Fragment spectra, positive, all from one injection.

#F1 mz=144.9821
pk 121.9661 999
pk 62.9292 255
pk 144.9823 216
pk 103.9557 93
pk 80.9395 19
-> Likely inorganic or metal-containing ion. RT 11.2 min.

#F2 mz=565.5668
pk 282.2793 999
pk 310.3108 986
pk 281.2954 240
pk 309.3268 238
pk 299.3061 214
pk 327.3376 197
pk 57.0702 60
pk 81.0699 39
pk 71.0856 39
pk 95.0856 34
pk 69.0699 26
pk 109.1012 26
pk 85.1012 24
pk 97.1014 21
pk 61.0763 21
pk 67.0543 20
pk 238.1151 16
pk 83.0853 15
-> [M+H]+ of C36H72N2O2; probably N-[2-(hexadecanoylamino)ethyl]octadecanamide, CCCCCCCCCCCCCCCCCC(=O)NCCNC(=O)CCCCCCCCCCCCCCC or a near isomer. Class: Fatty Acyls. RT 11.2 min.
Peak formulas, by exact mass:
327.3376 = C20H43N2O+
310.3108 = C20H40NO+
309.3268 = C20H41N2+
299.3061 = C18H39N2O+
282.2793 = C18H36NO+
281.2954 = C18H37N2+
57.0702 = C4H9+
Possible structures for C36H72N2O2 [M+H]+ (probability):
N-[2-(hexadecanoylamino)ethyl]octadecanamide, CCCCCCCCCCCCCCCCCC(=O)NCCNC(=O)CCCCCCCCCCCCCCC: 73%
not listed: 27%

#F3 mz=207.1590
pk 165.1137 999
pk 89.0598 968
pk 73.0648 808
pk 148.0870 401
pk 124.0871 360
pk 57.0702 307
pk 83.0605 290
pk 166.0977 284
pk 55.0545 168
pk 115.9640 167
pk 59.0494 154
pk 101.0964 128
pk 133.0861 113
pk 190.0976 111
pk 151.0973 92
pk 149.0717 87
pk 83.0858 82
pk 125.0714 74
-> Ion formula C10H23O4+; adduct and structure open. Class: Organooxygen compounds. RT 11.3 min.
Peak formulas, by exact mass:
151.0973 = C6H15O4+ loss of C4H8
133.0861 = C6H13O3+ loss of C4H10O
101.0964 = C6H13O+ loss of C4H10O3
89.0598 = C4H9O2+ loss of C6H14O2
83.0858 = C6H11+ loss of C4H12O4
73.0648 = C4H9O+ loss of C6H14O3
59.0494 = C3H7O+ loss of C7H16O3
57.0702 = C4H9+ loss of C6H14O4
55.0545 = C4H7+ loss of C6H16O4

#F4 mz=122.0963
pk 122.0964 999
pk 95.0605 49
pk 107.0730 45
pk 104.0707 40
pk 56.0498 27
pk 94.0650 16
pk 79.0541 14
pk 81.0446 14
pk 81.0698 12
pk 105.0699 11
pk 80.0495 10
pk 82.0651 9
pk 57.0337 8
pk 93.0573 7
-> Ion C8H12N+, likely [M+H]+ of C8H11N; structure open. RT 11.3 min.
Peak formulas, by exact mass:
122.0964 = C8H12N+ (precursor)
107.0730 = C7H9N+•
105.0699 = C8H9+ loss of NH3
94.0650 = C6H8N+ loss of C2H4
93.0573 = C6H7N+•
82.0651 = C5H8N+ loss of C3H4
81.0698 = C6H9+ loss of C2H3N
80.0495 = C5H6N+ loss of C3H6
79.0541 = C6H7+ loss of C2H5N
56.0498 = C3H6N+ loss of C5H6
Possible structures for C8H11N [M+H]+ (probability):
2,4,6-Trimethylpyridine, Cc1cc(C)nc(C)c1: 19%
5-Ethyl-2-methylpyridine, CCc1ccc(C)nc1: 4%
not listed: 77%

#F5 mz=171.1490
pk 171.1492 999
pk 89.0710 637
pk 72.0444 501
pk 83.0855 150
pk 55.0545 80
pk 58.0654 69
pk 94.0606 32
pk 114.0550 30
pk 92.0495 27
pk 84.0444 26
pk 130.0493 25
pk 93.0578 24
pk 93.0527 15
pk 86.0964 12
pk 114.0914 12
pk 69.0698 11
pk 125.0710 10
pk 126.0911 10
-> Ion C9H19N2O+, likely [M+H]+ of C9H18N2O; structure open. RT 11.3 min.
Peak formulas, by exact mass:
171.1492 = C9H19N2O+ (precursor)
92.0495 = C6H6N+ loss of C3H13NO
89.0710 = C3H9N2O+ loss of C6H10
84.0444 = C4H6NO+ loss of C5H13N
83.0855 = C6H11+ loss of C3H8N2O
72.0444 = C3H6NO+ loss of C6H13N
58.0654 = C3H8N+ loss of C6H11NO
55.0545 = C4H7+ loss of C5H12N2O
Possible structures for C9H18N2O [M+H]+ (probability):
3-Cyclohexyl-1,1-dimethylurea, CN(C)C(=O)NC1CCCCC1: 27%
not listed: 73%

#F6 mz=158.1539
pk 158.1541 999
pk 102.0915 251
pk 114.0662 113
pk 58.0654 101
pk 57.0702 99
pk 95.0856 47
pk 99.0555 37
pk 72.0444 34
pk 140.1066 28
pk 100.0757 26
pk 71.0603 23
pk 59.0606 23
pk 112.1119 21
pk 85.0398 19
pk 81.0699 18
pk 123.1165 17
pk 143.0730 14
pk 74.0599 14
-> Ion C9H20NO+, likely [M+H]+ of C9H19NO; structure open. RT 11.3 min.
Peak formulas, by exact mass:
158.1541 = C9H20NO+ (precursor)
123.1165 = C9H15+ loss of H2O + NH3
112.1119 = C7H14N+ loss of C2H6O
102.0915 = C5H12NO+ loss of C4H8
100.0757 = C5H10NO+ loss of C4H10
95.0856 = C7H11+ loss of C2H9NO
81.0699 = C6H9+ loss of C3H11NO
74.0599 = C3H8NO+ loss of C6H12
72.0444 = C3H6NO+ loss of C6H14
58.0654 = C3H8N+ loss of C6H12O
57.0702 = C4H9+ loss of C5H11NO

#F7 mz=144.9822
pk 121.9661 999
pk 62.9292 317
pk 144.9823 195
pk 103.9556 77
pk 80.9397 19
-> Likely inorganic or metal-containing ion. RT 11.3 min.

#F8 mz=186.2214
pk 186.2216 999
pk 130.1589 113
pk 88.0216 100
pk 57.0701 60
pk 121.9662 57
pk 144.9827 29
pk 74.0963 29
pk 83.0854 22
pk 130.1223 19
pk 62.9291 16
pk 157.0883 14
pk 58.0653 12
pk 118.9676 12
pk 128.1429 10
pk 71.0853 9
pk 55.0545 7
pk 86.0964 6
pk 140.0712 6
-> Ion formula C12H28N+; adduct and structure open. RT 11.3 min.

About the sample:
Source: Ruegeria arenilitoris
MS platform: Q Exactive Plus
Preparation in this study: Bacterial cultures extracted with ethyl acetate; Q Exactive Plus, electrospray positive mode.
Method: Q Exactive Plus, positive ESI
Extract: ethyl acetate
Material: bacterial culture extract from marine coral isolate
Dataset: 18 Bacterial Strains 03092020
Accession: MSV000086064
